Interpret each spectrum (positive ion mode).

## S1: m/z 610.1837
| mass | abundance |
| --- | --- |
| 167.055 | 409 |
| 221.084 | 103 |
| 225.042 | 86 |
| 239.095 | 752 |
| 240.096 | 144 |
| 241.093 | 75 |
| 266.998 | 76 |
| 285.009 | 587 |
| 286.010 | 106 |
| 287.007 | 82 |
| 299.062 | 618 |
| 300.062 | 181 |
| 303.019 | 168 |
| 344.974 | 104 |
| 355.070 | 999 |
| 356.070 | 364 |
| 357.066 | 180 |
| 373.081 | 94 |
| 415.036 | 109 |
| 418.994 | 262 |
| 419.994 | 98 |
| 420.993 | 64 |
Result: Likely siloxane background ion. This scan alone may not settle the call. Elutes at 12.6 min.

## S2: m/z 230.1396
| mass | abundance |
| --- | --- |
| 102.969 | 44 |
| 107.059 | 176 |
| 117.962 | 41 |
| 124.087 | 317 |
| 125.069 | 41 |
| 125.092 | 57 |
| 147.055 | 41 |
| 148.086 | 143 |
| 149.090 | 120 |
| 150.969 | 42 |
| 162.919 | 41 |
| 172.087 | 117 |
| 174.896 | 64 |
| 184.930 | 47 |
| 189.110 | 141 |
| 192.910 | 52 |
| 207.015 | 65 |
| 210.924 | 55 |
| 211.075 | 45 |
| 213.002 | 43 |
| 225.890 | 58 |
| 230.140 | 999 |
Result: Ion formula C12H16N5+; adduct and structure open. This scan alone may not settle the call. Elutes at 13.2 min.

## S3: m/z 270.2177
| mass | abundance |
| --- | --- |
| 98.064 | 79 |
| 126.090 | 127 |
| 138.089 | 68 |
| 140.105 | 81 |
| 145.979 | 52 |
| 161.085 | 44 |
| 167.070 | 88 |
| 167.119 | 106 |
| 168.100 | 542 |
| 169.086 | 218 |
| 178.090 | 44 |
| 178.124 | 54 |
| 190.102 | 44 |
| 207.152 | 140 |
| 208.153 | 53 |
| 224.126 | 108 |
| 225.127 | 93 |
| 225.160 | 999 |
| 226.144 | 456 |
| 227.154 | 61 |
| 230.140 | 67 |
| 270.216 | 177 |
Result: Tentative composition C14H28N3O2+. This scan alone may not settle the call. Elutes at 12.9 min.

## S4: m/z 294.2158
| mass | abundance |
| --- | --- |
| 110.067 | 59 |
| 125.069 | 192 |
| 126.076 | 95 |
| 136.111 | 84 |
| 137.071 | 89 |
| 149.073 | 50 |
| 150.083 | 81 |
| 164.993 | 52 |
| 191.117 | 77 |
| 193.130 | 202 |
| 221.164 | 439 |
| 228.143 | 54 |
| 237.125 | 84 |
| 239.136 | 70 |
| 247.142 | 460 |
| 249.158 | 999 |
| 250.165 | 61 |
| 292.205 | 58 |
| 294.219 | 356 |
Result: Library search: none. No formula scored well. Precursor loses C2H7N to 249.158. Small ions: 137.071 C7H9N2O+, 136.111 C9H14N+. Elutes at 12.6 min.

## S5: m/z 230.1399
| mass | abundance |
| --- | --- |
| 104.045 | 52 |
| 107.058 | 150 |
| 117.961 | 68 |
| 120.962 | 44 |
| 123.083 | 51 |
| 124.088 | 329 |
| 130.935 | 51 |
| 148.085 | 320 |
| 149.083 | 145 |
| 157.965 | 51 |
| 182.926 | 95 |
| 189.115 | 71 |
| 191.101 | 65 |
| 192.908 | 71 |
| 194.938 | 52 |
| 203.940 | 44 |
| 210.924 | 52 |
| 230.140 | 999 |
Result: Tentative composition C12H16N5+. This scan alone may not settle the call. Elutes at 13.2 min.

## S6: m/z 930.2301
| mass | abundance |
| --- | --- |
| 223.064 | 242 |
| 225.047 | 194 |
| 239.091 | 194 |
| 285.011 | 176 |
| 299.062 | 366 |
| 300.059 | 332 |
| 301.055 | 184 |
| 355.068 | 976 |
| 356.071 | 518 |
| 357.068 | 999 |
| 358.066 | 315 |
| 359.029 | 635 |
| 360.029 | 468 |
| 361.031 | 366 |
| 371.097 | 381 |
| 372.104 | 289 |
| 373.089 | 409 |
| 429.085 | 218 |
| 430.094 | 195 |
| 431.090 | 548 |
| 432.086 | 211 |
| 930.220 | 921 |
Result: Likely siloxane background ion. This scan alone may not settle the call. Elutes at 12.3 min.

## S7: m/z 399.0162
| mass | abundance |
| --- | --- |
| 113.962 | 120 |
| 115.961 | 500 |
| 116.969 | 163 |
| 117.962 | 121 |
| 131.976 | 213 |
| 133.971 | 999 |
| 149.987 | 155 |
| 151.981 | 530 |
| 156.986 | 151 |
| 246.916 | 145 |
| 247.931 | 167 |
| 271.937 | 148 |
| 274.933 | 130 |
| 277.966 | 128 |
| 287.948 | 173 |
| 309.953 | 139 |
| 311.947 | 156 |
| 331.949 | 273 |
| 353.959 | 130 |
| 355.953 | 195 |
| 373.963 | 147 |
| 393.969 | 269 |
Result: Likely inorganic or metal-containing ion. Elutes at 13.5 min.

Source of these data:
Instrument: maXis
Study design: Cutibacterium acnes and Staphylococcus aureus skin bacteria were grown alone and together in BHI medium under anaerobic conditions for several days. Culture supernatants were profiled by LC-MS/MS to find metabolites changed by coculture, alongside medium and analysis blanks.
Run type: blank
Project: C.acnes and S.aureus BHI coculture
Keywords: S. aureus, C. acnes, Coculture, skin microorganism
